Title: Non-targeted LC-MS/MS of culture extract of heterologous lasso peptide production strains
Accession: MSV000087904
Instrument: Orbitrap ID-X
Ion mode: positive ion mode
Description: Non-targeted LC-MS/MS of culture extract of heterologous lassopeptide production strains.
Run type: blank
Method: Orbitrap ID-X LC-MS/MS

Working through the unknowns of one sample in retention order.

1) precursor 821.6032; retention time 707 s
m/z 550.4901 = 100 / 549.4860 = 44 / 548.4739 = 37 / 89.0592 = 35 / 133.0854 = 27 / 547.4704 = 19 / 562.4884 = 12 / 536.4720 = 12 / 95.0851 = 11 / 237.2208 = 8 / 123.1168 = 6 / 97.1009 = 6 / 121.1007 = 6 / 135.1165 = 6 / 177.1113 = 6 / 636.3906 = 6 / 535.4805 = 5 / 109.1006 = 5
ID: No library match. No formula scored well. Small ions: 135.1165 C10H15+, 123.1168 C9H15+, 121.1007 C9H13+, 109.1006 C8H13+, 97.1009 C7H13+, 95.0851 C7H11+, 89.0592 C4H9O2+. Possible markers: 89.0592 (polyethylene glycol unit).

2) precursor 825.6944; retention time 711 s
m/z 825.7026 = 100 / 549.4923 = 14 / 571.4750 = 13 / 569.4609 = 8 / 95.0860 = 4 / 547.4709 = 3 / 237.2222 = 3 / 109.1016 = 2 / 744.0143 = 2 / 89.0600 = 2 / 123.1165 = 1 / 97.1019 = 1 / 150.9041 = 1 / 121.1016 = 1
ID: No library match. No formula scored well. Small ions: 123.1165 C9H15+, 121.1016 C9H13+, 109.1016 C8H13+, 95.0860 C7H11+, 89.0600 C4H9O2+.

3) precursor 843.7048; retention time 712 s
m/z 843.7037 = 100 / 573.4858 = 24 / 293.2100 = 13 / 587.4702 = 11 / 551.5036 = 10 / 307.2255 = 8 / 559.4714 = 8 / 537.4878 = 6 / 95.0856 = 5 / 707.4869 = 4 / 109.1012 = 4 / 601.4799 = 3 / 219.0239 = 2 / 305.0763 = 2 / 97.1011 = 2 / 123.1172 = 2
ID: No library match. No formula scored well. Small ions: 123.1172 C9H15+, 109.1012 C8H13+, 97.1011 C7H13+, 95.0856 C7H11+.

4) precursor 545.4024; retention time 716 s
m/z 89.0593 = 100 / 151.0961 = 93 (C6H15O4+) / 133.0856 = 31 / 458.7408 = 17 / 480.0788 = 15 / 394.4874 = 14
ID: [M+Na]+ of C28H58O8; a weak lead is CCCCCCCCCCCCCCOCCOCCOCCOCCOCCOCCOCCO or something close to it. Class: Organooxygen compounds. Another ion of the same compound would help confirm this. (p = 0.54)

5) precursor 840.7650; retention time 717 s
m/z 537.4871 = 100 (C34H65O4+) / 551.5029 = 61 (C35H67O4+) / 563.5032 = 21 / 299.2581 = 17 (C18H35O3+) / 313.2739 = 15 (C19H37O3+) / 95.0851 = 14 (C7H11+) / 327.2892 = 10 (C20H39O3+) / 565.5199 = 9 (C36H69O4+) / 109.1006 = 9 (C8H13+) / 549.4882 = 8 / 535.4717 = 6 / 341.2692 = 6 (C20H37O4+) / 123.1164 = 6 (C9H15+) / 97.1008 = 6 (C7H13+) / 355.2831 = 5 (C21H39O4+) / 325.2736 = 3 / 111.1162 = 3 / 137.1319 = 3
ID: Ion formula probably C51H102NO7+.

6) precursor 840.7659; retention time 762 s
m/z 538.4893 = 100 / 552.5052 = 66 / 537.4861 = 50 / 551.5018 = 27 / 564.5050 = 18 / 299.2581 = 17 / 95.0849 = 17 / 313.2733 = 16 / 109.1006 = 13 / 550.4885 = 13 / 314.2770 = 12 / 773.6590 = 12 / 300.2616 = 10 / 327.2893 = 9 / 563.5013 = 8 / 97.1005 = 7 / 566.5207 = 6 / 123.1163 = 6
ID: The ion is C51H102NO7+. Much of the strong signal is not assigned to this ion.

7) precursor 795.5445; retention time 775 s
m/z 795.5424 = 100 (C39H80NaO14+ precursor) / 536.4744 = 29 / 524.4745 = 20 / 535.4712 = 12 (C32H64NaO4+) / 523.4724 = 11 / 522.4607 = 9 / 95.0852 = 7 (C7H11+) / 550.4908 = 6 / 521.4576 = 3 / 564.5054 = 3 / 510.4540 = 3 / 549.4868 = 3 (C33H66NaO4+) / 109.1007 = 3 (C8H13+) / 97.1006 = 3 (C7H13+) / 121.1004 = 2 (C9H13+) / 123.1168 = 2 (C9H15+) / 508.4425 = 2 / 299.0344 = 2
ID: Ion formula probably C39H80NaO14+. Another ion of the same compound would help confirm this. (p = 0.69)

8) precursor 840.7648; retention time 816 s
m/z 551.5023 = 100 (C35H67O4+) / 537.4861 = 84 (C34H65O4+) / 313.2732 = 36 (C19H37O3+) / 549.4855 = 22 / 563.5029 = 19 / 95.0850 = 16 (C7H11+) / 299.2576 = 14 (C18H35O3+) / 109.1006 = 13 (C8H13+) / 355.2832 = 10 (C21H39O4+) / 89.0592 = 9 / 133.0853 = 8 / 341.2673 = 8 (C20H37O4+) / 123.1162 = 7 (C9H15+) / 327.2886 = 7 (C20H39O3+) / 523.4706 = 6 (C33H63O4+) / 565.5164 = 5 (C36H69O4+) / 311.2570 = 5 (C19H35O3+) / 97.1007 = 5 (C7H13+)
ID: Ion formula probably C51H102NO7+.

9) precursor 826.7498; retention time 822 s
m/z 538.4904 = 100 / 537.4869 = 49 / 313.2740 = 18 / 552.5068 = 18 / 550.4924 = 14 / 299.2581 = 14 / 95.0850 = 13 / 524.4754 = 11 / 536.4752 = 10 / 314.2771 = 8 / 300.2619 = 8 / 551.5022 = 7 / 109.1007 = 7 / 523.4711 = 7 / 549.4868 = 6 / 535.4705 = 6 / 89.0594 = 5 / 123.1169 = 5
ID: Ion formula probably C50H100NO7+.

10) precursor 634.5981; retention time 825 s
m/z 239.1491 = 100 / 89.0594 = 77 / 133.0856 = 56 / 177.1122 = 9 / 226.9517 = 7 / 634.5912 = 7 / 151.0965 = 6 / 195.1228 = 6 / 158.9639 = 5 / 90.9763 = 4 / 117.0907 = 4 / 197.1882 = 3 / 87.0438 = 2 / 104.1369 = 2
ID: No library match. No formula scored well. Small ions: 89.0594 C4H9O2+. Possible markers: 89.0594 (polyethylene glycol unit).
